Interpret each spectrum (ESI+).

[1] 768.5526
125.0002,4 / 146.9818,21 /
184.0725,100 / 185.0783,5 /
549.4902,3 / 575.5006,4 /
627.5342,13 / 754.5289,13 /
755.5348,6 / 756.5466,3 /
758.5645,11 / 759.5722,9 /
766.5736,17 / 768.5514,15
Neutral losses: C2H8NO4P to 627.5342. Best ion formula, uncertain: C43H79NO8P+. Estimated probability 0.59. tR 981 s.

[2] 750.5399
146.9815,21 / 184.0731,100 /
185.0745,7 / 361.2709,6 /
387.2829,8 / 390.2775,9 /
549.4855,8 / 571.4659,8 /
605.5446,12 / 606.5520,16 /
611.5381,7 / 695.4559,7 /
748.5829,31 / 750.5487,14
Tentatively palmitoyl monothiophosphatidylcholine, CCCCCCCCCCCCCCCC(=O)OCC(COP(=O)([O-])OCC[N+](C)(C)C)SC(=O)CCCCCCCCCCCCCCC or a related isomer (C40H80NO7PS, [M+H]+). Estimated probability 0.60. tR 982 s.
Structure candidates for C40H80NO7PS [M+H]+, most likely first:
- palmitoyl monothiophosphatidylcholine, CCCCCCCCCCCCCCCC(=O)OCC(COP(=O)([O-])OCC[N+](C)(C)C)SC(=O)CCCCCCCCCCCCCCC (11%)
- not listed (89%)

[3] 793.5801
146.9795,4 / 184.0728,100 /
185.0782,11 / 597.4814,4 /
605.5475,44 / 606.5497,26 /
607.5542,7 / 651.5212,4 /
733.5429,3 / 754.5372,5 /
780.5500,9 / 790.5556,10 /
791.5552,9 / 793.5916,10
Likely the lipid PC 34:1;O2 (C42H82NO10P, [M+H]+). The selected precursor is its M+1 isotope peak. Estimated probability 0.73. tR 982 s.

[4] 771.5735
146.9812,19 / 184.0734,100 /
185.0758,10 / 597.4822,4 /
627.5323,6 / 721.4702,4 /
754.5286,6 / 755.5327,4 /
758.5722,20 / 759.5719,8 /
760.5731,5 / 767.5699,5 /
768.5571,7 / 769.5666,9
Best ion formula, uncertain: C43H81NO8P+. The selected precursor is its M+1 isotope peak. Estimated probability 0.60. tR 984 s.

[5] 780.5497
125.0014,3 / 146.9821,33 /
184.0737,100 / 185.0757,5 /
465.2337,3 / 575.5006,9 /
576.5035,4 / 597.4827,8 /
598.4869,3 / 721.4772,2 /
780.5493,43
Best ion formula, uncertain: C42H80NNaO8P+. Class: Glycerophospholipids. Estimated probability 0.62. tR 984 s.

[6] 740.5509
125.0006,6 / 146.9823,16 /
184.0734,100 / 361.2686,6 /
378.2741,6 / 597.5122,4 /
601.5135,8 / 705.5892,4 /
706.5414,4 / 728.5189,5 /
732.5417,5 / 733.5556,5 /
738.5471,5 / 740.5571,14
Best ion formula, uncertain: C40H80NNaO7P+. Another ion of the same compound would help confirm this. Estimated probability 0.84. tR 985 s.

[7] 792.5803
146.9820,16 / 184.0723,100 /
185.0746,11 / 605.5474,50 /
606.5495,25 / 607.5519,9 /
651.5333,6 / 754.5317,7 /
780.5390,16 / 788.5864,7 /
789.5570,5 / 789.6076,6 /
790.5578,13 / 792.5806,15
C42H83NO10P+; most likely C42H82NO10P as [M+H]+. No structure assigned. Estimated probability 0.77. tR 987 s.

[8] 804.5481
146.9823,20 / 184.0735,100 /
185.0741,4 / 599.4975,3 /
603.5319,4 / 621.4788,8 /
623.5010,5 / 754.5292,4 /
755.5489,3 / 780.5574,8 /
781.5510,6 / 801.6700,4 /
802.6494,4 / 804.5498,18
Likely the lipid PC 38:7 (C46H78NO8P, [M+H]+). Estimated probability 0.90. tR 988 s.

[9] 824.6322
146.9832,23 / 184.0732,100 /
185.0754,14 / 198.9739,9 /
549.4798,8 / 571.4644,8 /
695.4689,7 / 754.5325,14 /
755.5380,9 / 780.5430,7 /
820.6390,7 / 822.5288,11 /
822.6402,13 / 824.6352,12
Tentatively the lipid SM 42:5;O3 (C47H87N2O7P, [M+H]+). The selected precursor is its M+1 isotope peak. Estimated probability 0.65. tR 994 s.

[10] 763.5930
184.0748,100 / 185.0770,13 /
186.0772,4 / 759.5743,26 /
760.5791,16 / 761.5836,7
Best ion formula, uncertain: C41H84N2O8P+. Another ion of the same compound would help confirm this. Estimated probability 0.54. tR 995 s.

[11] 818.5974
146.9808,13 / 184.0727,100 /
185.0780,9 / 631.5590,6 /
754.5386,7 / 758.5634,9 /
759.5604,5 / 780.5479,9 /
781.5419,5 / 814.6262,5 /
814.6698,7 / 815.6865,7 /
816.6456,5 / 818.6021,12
Likely the lipid PC 36:2;O2 (C44H84NO10P, [M+H]+). A better scan would help confirm this. Estimated probability 0.70. tR 1000 s.

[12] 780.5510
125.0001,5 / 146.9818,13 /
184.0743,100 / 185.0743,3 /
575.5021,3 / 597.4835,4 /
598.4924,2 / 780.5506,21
Best ion formula, uncertain: C42H80NNaO8P+. Class: Glycerophospholipids. Estimated probability 0.62. tR 1015 s.

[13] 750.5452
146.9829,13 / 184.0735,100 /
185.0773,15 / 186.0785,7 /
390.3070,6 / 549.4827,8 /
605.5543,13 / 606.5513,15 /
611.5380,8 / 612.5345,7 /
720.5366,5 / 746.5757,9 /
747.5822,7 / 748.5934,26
Peaks explained: 720.5366 C39H79NO6PS+, 605.5543 C39H73O4+, 390.3070 C21H44NO3S+. Tentatively palmitoyl monothiophosphatidylcholine, CCCCCCCCCCCCCCCC(=O)OCC(COP(=O)([O-])OCC[N+](C)(C)C)SC(=O)CCCCCCCCCCCCCCC or a related isomer (C40H80NO7PS, [M+H]+). Estimated probability 0.61. tR 1017 s.
Structure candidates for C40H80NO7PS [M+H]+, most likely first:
- palmitoyl monothiophosphatidylcholine, CCCCCCCCCCCCCCCC(=O)OCC(COP(=O)([O-])OCC[N+](C)(C)C)SC(=O)CCCCCCCCCCCCCCC (12%)
- not listed (88%)

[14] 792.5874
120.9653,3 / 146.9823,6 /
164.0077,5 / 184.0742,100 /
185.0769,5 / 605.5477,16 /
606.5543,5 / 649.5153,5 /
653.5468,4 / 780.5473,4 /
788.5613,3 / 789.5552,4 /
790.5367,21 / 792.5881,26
Tentatively the lipid PC O-38:6 (C46H82NO7P, [M+H]+). A better scan would help confirm this. Estimated probability 0.69. tR 1018 s.

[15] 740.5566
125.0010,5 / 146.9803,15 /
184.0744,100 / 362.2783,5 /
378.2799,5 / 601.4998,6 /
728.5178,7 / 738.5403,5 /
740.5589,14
Tentatively the lipid PC O-34:4 (C42H78NO7P, [M+H]+). A better scan would help confirm this. Estimated probability 0.63. tR 1020 s.

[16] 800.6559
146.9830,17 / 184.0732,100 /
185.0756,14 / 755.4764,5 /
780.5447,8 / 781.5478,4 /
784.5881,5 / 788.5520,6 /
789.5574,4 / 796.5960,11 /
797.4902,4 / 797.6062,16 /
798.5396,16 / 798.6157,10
Tentatively the lipid PC O-38:2 (C46H90NO7P, [M+H]+). Estimated probability 0.61. tR 1020 s.

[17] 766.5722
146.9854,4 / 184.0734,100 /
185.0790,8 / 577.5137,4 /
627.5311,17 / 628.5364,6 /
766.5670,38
Best ion formula, uncertain: C44H81NO7P+. Class: Glycerophospholipids. Estimated probability 0.87. tR 1033 s.

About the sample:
Organism or sample type: Homo sapiens
Acquired on: maXis
Sample: extract: ethyl acetate:methanol:water 2:2:1; clinical group: cystic fibrosis; material: lung tissue
Project: Cystic Fibrosis Human lung tissue
Accession: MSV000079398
